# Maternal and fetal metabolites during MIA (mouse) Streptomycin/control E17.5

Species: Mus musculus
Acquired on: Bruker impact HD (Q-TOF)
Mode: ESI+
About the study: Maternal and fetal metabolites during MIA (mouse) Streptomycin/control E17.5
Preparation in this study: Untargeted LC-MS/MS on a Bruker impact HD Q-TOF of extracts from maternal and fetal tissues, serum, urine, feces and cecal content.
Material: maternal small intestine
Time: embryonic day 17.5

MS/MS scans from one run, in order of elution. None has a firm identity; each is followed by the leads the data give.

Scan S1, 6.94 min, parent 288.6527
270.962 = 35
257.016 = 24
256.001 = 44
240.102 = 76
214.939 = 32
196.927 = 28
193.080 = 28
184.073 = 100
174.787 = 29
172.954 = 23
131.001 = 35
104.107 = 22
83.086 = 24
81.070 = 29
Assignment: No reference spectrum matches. No formula scored well. Fragments with one fitting formula: 83.086 C6H11+, 81.070 C6H9+.

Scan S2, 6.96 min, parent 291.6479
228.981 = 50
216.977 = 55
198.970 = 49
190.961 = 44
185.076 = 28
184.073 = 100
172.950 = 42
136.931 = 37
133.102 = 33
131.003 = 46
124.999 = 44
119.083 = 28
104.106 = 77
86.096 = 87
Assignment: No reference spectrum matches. No formula scored well. Fragments with one fitting formula: 86.096 C5H12N+.

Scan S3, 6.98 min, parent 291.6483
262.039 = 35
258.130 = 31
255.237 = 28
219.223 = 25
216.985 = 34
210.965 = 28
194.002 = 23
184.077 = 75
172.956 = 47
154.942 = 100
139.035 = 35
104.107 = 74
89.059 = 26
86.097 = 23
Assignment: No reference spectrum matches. No formula scored well. Fragments with one fitting formula: 89.059 C4H9O2+, 86.097 C5H12N+. Possible markers: 89.059 (polyethylene glycol unit), 86.097 (leucine or isoleucine immonium).

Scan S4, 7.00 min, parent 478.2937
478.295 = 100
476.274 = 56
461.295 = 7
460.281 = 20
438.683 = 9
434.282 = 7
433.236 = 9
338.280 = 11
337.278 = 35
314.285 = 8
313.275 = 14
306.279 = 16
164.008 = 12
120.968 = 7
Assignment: Tentative composition C23H45NO7P+.

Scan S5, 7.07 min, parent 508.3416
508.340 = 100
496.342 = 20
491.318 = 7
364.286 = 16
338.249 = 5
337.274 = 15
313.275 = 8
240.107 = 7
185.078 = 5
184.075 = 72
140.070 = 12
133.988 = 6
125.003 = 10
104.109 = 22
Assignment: Likely the lipid LPC 17:1 (C25H50NO7P, [M+H]+).
Annotated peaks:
140.070 C7H10NO2+
184.075 C12H10NO+
313.275 C19H37O3+
337.274 C21H37O3+
364.286 C22H38NO3+
508.340 C25H51NO7P+ (precursor)

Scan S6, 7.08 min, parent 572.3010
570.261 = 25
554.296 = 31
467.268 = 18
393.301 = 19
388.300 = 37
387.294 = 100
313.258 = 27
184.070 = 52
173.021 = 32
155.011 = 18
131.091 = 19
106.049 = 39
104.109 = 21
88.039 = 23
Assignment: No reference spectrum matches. No formula scored well. Fragments with one fitting formula: 106.049 C3H8NO3+, 88.039 C3H6NO2+.

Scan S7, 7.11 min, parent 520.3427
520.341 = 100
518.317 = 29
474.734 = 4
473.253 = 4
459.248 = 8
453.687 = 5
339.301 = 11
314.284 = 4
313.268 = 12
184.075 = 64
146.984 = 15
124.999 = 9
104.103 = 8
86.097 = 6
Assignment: Tentative composition C26H51NO7P+. Class: Glycerophospholipids.
Annotated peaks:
86.097 C5H12N+
146.984 C4H4O4P+
184.075 C12H10NO+
520.341 C26H51NO7P+ (precursor)

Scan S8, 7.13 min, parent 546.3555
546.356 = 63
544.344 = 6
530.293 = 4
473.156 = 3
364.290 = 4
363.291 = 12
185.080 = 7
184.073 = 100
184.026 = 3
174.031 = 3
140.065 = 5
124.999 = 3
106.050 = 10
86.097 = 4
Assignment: Ion C28H53NO7P+, likely [M+H]+ of C28H52NO7P; structure open.
Annotated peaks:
106.050 C3H8NO3+
184.073 C5H15NO4P+
363.291 C23H39O3+
546.356 C28H53NO7P+ (precursor)
